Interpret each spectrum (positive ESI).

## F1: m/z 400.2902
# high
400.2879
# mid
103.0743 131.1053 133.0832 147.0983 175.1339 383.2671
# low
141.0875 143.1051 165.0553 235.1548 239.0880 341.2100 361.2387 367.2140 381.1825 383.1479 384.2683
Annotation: Tentative composition C18H42NO8+. Elutes at 3.6 min.

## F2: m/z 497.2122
# high
217.1068 [C10H17O5+] 219.0747 [C11H11N2O3+] 281.1118 [C13H17N2O5+] 323.1686 [C14H27O8+] 497.2111 [C23H33N2O10+ (precursor)]
# mid
111.0433 [C6H7O2+] 155.0643 [C3H11N2O5+] 165.0935 173.0800 [C8H13O4+] 175.0496 [C9H7N2O2+] 218.1079 220.0748 [C15H10NO+] 261.1302 [C12H21O6+] 337.0982 391.1505 [C19H23N2O7+] 392.1475 453.1846 [C21H29N2O9+] 463.2849
Annotation: Tentative composition C23H33N2O10+. This ion alone may not settle the call. Elutes at 3.7 min.

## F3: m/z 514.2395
# high
219.0735 [C11H11N2O3+] 281.1113 [C13H17N2O5+] 497.2121 [C23H33N2O10+] 498.2143
# mid
111.0449 [C6H7O2+] 147.0563 [C8H7N2O+] 155.0690 [C8H11O3+] 173.0753 175.0503 [C9H7N2O2+] 193.0962 [C10H13N2O2+] 217.1054 [C10H17O5+] 261.1273 [C19H17O+] 323.1669 [C14H27O8+] 337.0994 [C15H17N2O7+] 435.1708 [C21H27N2O8+] 514.2397 [C23H36N3O10+ (precursor)]
# low
356.1816 511.2001
Annotation: C23H36N3O10+; most likely C23H32N2O10 as [M+NH4]+. No structure assigned. Elutes at 3.7 min.

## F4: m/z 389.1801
# high
389.1795 [C18H29O9+ (precursor)]
# mid
155.0696 [C8H11O3+]
# low
111.0427 [C6H7O2+] 113.0600 [C6H9O2+] 137.0565 165.1268 [C11H17O+] 173.0788 [C8H13O4+] 199.0971 [C10H15O4+] 217.1059 [C10H17O5+] 236.0785 237.0856 250.0953 251.0472 261.1340 [C12H21O6+] 345.1528 [C16H25O8+] 352.2188 386.1906 387.1448
Annotation: Tentative composition C18H29O9+. The call may need more than this one scan. Elutes at 4.0 min.
Structure candidates, most likely first: 0.15 1,4,7,14,17-pentaoxacyclotricosane-8,13,18,23-tetrone, O=C1CCCCC(=O)OCCOC(=O)CCCCC(=O)OCCOCCO1 as [M+H]+ | 0.03 O=C(O)CCCCC(=O)OCCOCCOCCOC(=O)CCCCC(=O)O as [M+H-H2O]+ | 0.82 none of these

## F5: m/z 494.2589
# high
477.2303 [C22H37O11+]
# mid
259.0906 478.2328 494.2574 [C22H40NO11+ (precursor)]
# low
111.0411 127.0721 155.0695 [C8H11O3+] 173.0972 [C12H13O+] 201.1638 [C15H21+] 217.1099 245.1355 [C12H21O5+] 253.1417 [C14H21O4+] 374.6776 389.1781 [C18H29O9+] 459.2495 461.3213 474.2506 491.2621
Annotation: C22H40NO11+; most likely C22H36O11 as [M+NH4]+. No structure assigned. Class: Carboxylic acids and derivatives. This scan alone may not settle the call. Elutes at 4.1 min.

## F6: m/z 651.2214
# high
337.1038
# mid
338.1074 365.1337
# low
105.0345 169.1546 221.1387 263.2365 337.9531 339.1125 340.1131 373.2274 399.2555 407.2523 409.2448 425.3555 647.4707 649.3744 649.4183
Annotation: Ion formula C36H36NaO10+; adduct and structure open. This scan alone may not settle the call. Elutes at 7.0 min.

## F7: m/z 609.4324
# high
411.3595 [C29H47O+]
# mid
109.0982 131.0870 185.1306 [C14H17+] 191.0516 253.1998 295.2031 [C21H27O+] 393.3496 412.3654 412.4204 429.3752 [C29H49O2+] 430.3722
# low
107.0891 122.1026 173.0504 197.1330 [C15H17+] 199.1035 215.1807 [C16H23+]
Annotation: Tentative composition C35H61O8+. Elutes at 7.4 min.

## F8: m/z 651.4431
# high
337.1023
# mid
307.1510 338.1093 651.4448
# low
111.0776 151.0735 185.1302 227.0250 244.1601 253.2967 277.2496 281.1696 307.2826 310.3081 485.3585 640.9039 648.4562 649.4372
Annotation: Tentative composition C29H67N2O11S+. This ion alone may not settle the call. Elutes at 8.2 min.

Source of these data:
Organism: Homo sapiens
MS platform: maXis
Run details: material: skin swab
Dataset: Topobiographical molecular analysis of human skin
